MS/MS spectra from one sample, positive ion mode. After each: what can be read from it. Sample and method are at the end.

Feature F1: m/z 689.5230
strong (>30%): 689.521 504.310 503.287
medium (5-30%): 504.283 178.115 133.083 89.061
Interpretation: The ion is C34H74NO12+. The selected precursor is its M+1 isotope peak. It comes off at 1918 s.

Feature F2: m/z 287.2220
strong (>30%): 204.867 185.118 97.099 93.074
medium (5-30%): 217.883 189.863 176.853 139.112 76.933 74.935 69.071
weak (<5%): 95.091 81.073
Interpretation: C16H31O4+; most likely C16H30O4 as [M+H]+. No structure assigned. Some main peaks are unassigned, so the spectrum may be mixed. It comes off at 1920 s.

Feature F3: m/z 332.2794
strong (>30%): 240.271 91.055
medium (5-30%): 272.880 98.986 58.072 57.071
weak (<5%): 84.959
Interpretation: Low-mass fragments fit 91.055 C7H7+. Ranked ion formulas (unconfirmed): C18H38NO4+ (57% of fragment height). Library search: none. It comes off at 1920 s.

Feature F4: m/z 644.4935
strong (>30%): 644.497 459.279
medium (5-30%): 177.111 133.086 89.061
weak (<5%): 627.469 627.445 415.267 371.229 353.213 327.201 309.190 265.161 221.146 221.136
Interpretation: [M+NH4]+ of C32H66O11; a weak lead is CCCCCCCCCCCCOCCOCCOCCOCCOCCOCCOCCOCCOCCOCCO or something close to it. Likely class: Organooxygen compounds. It comes off at 1921 s.
Structure candidates for C32H66O11 [M+NH4]+, most likely first: 0.35 CCCCCCCCCCCCOCCOCCOCCOCCOCCOCCOCCOCCOCCOCCO; 0.03 CCCCCCCCCCC(C)OCCOCCOCCOCCOCCOCCOCCOCCOCCOCCO (in silico); 0.62 something else

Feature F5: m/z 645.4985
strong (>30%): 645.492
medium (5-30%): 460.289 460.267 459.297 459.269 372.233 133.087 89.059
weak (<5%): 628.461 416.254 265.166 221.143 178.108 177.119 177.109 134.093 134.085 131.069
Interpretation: Best ion formula, uncertain: C32H70NO11+. The selected precursor is its M+1 isotope peak. It comes off at 1922 s.

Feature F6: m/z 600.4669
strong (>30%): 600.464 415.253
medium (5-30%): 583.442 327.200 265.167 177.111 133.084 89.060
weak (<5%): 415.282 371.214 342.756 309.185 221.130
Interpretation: Precursor loses NH3 to 583.442. [M+NH4]+ of C30H62O10; probably Polidocanol, CCCCCCCCCCCCOCCOCCOCCOCCOCCOCCOCCOCCOCCO or a near isomer. Likely class: Organooxygen compounds. It comes off at 1923 s.
Structure candidates for C30H62O10 [M+NH4]+, most likely first: 0.84 Polidocanol, CCCCCCCCCCCCOCCOCCOCCOCCOCCOCCOCCOCCOCCO; 0.16 something else

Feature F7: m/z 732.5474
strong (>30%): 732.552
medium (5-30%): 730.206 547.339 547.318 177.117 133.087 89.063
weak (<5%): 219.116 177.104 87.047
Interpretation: Best ion formula, uncertain: C36H78NO13+. This spectrum alone may not be enough to confirm it. It comes off at 1923 s.

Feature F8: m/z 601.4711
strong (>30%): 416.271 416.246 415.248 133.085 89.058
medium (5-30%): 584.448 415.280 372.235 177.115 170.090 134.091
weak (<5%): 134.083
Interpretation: Precursor loses NH3 to 584.448. The ion is C30H66NO10+. The selected precursor is its M+1 isotope peak. It comes off at 1924 s.

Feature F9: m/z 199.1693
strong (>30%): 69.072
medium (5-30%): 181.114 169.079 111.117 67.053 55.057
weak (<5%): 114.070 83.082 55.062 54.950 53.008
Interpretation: The ion is C12H23O2+. This scan alone may not settle the call. Some main peaks are unassigned, so the spectrum may be mixed. It comes off at 1926 s.

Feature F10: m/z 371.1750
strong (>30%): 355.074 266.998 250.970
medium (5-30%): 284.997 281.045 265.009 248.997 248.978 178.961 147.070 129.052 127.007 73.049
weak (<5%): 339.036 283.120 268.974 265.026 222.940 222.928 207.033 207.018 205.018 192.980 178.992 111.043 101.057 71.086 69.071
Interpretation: Likely siloxane background ion. It comes off at 1926 s.

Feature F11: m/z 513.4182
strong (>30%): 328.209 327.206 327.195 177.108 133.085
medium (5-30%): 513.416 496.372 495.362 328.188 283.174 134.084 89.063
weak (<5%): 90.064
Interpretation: Best ion formula, uncertain: C26H58NO8+. The selected precursor is its M+1 isotope peak. It comes off at 1929 s.

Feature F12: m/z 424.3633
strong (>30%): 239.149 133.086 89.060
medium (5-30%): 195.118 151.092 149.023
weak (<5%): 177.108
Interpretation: [M+NH4]+ of C22H46O6; probably Laureth-5, CCCCCCCCCCCCOCCOCCOCCOCCOCCO or a near isomer. Likely class: Organooxygen compounds. It comes off at 1930 s.
Structure candidates for C22H46O6 [M+NH4]+, most likely first: 0.48 Laureth-5, CCCCCCCCCCCCOCCOCCOCCOCCOCCO; 0.17 CCCCCCCCCCC(C)OCCOCCOCCOCCOCCO; 0.09 CCCCCCCCCC(CC)OCCOCCOCCOCCOCCO; 0.04 CCCCCCCC(CCCC)OCCOCCOCCOCCOCCO; 0.22 something else

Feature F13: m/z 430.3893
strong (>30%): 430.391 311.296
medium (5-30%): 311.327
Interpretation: Best ion formula, uncertain: C25H52NO4+. It comes off at 1940 s.

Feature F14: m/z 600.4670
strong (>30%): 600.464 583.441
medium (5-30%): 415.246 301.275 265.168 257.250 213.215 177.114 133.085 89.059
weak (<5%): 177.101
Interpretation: Precursor loses NH3 to 583.441. Low-mass fragments fit 89.059 C4H9O2+. Formula: undetermined. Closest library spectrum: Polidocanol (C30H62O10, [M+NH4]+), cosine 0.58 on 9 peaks; too weak to name it. It comes off at 1946 s.

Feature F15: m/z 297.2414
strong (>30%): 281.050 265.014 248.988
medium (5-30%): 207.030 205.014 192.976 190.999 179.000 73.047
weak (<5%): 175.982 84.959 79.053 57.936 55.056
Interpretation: Likely siloxane background ion. It comes off at 1947 s.

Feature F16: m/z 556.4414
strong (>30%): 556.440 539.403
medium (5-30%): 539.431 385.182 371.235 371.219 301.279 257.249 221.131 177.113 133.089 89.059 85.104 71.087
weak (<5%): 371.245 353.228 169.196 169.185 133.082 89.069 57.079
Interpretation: The ion is C28H62NO9+. It comes off at 1949 s.

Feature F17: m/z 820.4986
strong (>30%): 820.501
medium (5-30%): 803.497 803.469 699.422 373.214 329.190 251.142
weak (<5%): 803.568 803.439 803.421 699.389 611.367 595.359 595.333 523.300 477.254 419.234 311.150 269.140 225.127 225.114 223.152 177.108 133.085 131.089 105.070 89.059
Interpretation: Low-mass fragments fit 105.070 C8H9+, 89.059 C4H9O2+. Formula: undetermined. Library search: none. It comes off at 1949 s.

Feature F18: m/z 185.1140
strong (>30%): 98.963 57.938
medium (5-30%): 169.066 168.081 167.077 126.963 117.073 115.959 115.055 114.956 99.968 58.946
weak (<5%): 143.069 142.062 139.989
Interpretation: Likely inorganic or metal-containing ion. It comes off at 1952 s.

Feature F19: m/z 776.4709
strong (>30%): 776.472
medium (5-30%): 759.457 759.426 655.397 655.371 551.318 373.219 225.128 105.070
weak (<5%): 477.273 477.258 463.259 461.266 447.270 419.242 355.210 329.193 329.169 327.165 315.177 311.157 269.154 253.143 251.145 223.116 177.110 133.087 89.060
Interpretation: Low-mass fragments fit 105.070 C8H9+, 89.060 C4H9O2+. Formula: undetermined. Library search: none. It comes off at 1956 s.

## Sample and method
Source given for the study: vinegar
Mass spectrometer: Agilent 5977B,  TripleTOF5600
This injection: material: commercial vinegar
Title: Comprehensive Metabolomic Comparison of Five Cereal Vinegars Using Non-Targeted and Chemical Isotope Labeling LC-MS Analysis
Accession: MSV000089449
